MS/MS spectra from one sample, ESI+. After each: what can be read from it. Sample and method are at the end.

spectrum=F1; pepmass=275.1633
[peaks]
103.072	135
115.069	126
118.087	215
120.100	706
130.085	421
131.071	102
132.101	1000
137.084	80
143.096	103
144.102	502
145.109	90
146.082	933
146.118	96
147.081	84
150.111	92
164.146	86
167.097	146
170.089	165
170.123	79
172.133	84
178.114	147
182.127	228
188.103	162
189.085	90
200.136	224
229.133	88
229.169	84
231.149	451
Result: Fragments with one fitting formula: 118.087 C5H12NO2+. RT 525 s.

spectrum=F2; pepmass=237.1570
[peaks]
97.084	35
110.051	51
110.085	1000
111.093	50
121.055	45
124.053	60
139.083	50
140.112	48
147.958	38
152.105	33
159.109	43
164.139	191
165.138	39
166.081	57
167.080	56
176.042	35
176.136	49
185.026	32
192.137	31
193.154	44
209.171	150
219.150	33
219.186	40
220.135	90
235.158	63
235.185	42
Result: Tentative formulas, best first: C8H21N4O4+ (score 0.18, explains 46%). Fragments with one fitting formula: 111.093 C6H11N2+. RT 180 s.

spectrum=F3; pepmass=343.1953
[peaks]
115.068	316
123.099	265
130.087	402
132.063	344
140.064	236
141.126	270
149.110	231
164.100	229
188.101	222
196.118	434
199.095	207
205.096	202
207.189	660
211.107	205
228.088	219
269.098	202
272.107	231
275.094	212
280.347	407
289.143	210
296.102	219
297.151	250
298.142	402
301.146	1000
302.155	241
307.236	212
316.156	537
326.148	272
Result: Mass differences fit C3H6 to 301.146, C2H6O to 297.151. RT 617 s.

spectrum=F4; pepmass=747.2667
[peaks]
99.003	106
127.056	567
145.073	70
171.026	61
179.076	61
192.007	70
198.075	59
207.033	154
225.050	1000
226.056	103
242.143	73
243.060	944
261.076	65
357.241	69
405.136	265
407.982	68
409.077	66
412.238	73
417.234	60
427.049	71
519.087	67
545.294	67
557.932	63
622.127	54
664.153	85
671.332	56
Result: Tentative formulas, best first: C28H47N2O21+ (score 0.15, explains 89%). RT 378 s.

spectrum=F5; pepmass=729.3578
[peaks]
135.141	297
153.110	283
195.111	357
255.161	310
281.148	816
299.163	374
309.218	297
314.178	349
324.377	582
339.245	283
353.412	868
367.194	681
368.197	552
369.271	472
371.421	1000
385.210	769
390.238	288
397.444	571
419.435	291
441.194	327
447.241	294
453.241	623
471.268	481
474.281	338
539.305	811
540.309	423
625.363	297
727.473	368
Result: No annotation. RT 621 s.

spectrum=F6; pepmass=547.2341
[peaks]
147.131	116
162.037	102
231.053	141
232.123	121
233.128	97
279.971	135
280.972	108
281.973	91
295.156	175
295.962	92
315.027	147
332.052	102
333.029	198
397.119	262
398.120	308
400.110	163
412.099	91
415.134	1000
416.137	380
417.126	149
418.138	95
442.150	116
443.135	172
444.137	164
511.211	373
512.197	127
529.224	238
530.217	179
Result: Mass differences fit H2O to 529.224, H2O + NH3 to 512.197, 2 H2O to 511.211. RT 641 s.

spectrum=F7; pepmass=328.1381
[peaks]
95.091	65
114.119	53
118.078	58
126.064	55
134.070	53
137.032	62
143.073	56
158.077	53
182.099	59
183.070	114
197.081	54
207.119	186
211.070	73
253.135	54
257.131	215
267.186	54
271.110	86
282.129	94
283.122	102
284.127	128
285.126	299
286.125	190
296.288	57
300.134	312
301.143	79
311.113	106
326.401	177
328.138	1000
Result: Mass differences fit NH3 to 311.113, C2H2O to 286.125. RT 628 s.

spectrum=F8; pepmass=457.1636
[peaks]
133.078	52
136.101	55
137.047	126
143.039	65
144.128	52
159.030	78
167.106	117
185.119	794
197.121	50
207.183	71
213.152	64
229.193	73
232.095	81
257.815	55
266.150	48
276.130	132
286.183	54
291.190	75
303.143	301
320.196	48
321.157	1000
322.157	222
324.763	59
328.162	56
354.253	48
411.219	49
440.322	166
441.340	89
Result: Unassigned. RT 596 s.

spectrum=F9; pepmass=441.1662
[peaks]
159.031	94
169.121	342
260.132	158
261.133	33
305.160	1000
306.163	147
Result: Tentative formulas, best first: C23H25N2O7+ (score 0.18, explains 93%). RT 604 s.

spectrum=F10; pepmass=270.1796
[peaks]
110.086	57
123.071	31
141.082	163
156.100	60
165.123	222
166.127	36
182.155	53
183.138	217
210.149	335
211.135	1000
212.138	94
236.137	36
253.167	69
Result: Tentative formulas, best first: C13H24N3O3+ (score 0.11, explains 63%). RT 106 s.

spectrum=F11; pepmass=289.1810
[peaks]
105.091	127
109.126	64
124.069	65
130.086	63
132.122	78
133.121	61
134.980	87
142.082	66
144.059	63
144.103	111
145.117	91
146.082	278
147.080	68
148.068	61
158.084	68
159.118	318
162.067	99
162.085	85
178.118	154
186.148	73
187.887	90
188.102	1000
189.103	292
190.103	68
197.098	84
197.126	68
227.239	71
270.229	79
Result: Fragments with one fitting formula: 133.121 C7H17O2+, 105.091 C5H13O2+. RT 614 s.

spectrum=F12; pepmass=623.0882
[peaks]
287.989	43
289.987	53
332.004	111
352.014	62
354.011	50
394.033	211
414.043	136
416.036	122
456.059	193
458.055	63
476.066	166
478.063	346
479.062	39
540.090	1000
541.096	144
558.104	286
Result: Tentative formulas, best first: C26H23O18+ (score 0.37, explains 96%); C18H29N2O18P2+ (score 0.10, explains 100%). RT 504 s.

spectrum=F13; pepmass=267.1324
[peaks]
96.076	73
98.989	69
109.118	79
110.086	1000
111.077	98
122.083	66
141.079	120
142.063	70
144.083	89
148.103	124
155.097	73
156.096	409
163.098	81 "C7H15O4+ (C6H4N2 lost)"
168.997	89
176.106	710 "C11H14NO+ (C2H5NO3 lost)"
177.110	67
182.150	76
183.135	120
187.078	84
196.037	84
204.115	131
205.136	115
210.161	145
211.133	698 "C12H19O3+ (CN2O lost)"
214.161	80
221.131	420 "C12H17N2O2+ (CH2O2 lost)"
222.125	65
222.146	76
Result: Tentative composition C13H19N2O4+. The call may need more than this one scan. RT 107 s.

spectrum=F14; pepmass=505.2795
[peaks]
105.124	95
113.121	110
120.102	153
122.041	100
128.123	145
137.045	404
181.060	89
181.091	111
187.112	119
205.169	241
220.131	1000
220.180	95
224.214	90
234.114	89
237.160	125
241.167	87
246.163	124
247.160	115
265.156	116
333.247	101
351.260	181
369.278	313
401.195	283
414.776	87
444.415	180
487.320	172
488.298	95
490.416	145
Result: Fragments with one fitting formula: 120.102 C5H14NO2+. RT 575 s.

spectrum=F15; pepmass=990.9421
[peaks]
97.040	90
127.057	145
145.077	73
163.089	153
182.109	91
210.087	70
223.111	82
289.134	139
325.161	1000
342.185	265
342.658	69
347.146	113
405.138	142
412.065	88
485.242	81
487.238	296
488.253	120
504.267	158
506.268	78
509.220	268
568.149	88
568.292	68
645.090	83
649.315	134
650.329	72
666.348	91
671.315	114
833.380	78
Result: Tentative composition C63H124NO6+. RT 477 s.

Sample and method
Source given for the study: Colostethus panamansis
MS platform: maXis
Sample: extract: ethyl acetate; setting: dorsal skin; medium: R2A broth
Title: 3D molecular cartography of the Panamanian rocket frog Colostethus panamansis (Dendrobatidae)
